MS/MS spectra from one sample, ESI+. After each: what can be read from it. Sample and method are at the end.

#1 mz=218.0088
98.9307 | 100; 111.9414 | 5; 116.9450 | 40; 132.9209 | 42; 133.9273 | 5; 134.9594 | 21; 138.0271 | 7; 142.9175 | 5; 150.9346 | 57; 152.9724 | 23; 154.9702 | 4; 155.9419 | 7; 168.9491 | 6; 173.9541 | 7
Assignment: Reads as inorganic or metal-containing ion. (p = 0.80). Observed at 1.0 min.

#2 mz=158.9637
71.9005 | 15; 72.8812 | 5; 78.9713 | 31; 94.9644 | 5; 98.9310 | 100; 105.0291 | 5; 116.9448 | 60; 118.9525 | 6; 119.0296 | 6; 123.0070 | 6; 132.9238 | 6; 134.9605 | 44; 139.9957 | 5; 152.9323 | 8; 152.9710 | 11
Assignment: Reads as inorganic or metal-containing ion. (p = 0.80). Observed at 1.2 min.

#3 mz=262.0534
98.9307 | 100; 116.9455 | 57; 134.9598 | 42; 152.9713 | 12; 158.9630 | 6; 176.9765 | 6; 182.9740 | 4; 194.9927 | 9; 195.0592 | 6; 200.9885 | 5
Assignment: Reads as inorganic or metal-containing ion. (p = 0.80). Observed at 1.2 min.

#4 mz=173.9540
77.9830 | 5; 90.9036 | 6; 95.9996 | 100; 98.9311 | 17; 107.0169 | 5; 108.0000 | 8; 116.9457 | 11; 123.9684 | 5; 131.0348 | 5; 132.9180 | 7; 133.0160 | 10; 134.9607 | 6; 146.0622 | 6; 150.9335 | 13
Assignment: Reads as inorganic or metal-containing ion. A better scan would help confirm this. (p = 0.58). Observed at 1.4 min.

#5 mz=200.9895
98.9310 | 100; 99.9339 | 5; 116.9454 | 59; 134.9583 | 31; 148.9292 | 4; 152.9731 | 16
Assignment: Reads as inorganic or metal-containing ion. (p = 0.80). Observed at 1.7 min.

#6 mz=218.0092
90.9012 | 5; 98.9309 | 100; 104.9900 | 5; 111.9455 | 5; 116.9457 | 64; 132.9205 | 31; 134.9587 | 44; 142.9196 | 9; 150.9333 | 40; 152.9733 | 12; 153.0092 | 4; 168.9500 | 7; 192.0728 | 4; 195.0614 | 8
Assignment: Reads as inorganic or metal-containing ion. (p = 0.80). Observed at 1.7 min.

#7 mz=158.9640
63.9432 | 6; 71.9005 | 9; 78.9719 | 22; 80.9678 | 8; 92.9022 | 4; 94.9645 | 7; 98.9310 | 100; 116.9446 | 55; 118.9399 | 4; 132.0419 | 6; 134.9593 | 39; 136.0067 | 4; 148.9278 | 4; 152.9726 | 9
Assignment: Reads as inorganic or metal-containing ion. (p = 0.80). Observed at 1.8 min.

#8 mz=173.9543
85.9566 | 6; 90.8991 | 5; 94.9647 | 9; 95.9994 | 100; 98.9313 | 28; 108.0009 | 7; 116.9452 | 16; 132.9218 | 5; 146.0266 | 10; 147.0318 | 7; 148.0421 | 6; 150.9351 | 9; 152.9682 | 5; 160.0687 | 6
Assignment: Reads as inorganic or metal-containing ion. A better scan would help confirm this. (p = 0.67). Observed at 2.0 min.

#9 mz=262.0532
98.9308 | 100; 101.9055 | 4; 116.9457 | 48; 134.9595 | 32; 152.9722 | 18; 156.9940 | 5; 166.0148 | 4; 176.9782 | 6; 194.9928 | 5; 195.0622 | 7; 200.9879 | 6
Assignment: Reads as inorganic or metal-containing ion. (p = 0.80). Observed at 2.4 min.

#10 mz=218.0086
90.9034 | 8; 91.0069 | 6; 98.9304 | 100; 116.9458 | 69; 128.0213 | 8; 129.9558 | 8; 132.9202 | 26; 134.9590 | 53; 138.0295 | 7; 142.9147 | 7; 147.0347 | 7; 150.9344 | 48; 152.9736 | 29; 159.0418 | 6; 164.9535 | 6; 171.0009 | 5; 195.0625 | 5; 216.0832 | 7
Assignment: Reads as inorganic or metal-containing ion. (p = 0.80). Observed at 2.5 min.

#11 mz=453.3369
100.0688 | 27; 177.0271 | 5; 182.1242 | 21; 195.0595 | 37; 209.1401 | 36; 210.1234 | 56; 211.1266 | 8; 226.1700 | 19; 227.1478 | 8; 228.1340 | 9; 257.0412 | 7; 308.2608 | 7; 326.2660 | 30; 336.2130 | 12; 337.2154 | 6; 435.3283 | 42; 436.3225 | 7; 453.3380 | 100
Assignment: Tentative composition C30H45O3+. This spectrum alone may not be enough to confirm it. Observed at 3.0 min.

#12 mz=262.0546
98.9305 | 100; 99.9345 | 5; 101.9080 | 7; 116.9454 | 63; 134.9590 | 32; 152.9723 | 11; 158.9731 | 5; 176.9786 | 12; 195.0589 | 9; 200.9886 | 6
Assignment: Reads as inorganic or metal-containing ion. (p = 0.80). Observed at 3.1 min.

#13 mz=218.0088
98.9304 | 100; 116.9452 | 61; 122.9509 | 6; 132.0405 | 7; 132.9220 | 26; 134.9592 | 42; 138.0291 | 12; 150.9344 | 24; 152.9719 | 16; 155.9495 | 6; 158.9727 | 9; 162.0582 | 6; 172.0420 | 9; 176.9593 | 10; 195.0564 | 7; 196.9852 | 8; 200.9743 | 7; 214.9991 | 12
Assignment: Reads as inorganic or metal-containing ion. (p = 0.80). Observed at 3.2 min.

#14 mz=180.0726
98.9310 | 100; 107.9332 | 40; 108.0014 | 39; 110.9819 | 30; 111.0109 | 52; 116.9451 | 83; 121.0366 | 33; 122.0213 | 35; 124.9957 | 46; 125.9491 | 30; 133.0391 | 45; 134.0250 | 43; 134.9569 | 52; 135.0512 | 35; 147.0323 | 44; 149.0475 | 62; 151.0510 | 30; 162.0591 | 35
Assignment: Neutral losses: CH3NO to 135.0512. No confident formula. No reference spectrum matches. Observed at 3.9 min.

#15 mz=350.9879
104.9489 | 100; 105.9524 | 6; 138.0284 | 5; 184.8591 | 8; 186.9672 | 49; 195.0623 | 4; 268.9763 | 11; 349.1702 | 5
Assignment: Reads as inorganic or metal-containing ion. (p = 0.80). Observed at 5.9 min.

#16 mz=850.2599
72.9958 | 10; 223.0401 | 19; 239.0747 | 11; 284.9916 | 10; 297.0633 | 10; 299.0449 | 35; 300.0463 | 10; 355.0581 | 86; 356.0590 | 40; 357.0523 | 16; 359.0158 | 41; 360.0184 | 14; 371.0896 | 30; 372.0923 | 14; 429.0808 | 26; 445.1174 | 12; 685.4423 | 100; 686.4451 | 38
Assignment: Tentative composition C42H44NO18+. This ion alone may not settle the call. (p = 0.61). Observed at 7.6 min.
Peak assignments: 445.1174: C15H25O15+; 429.0808: C21H17O10+; 371.0896: C23H15O5+; 284.9916: C3H9O15+; 239.0747: C8H15O8+

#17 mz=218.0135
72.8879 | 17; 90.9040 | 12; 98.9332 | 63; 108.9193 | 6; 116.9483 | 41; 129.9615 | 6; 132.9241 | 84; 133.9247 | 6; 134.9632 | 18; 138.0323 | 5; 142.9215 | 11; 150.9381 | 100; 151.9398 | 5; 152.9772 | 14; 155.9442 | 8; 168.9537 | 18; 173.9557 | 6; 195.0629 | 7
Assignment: Reads as inorganic or metal-containing ion. (p = 0.80). Observed at 10.0 min.

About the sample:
MS platform: impact HD
Study design: Bacterial strains (Paenibacillus peoriae, Pseudomonas fluorescens and an unknown Paenibacillus) were grown on ground coffee and sampled over a time course of 0 to 7 days. Coffee without inoculum serves as a matrix control.
Run type: blank
Dataset: Paenibacillus and Pseudomonas | coffee culture | MS POS
Keywords: Coffee, Microbial culture
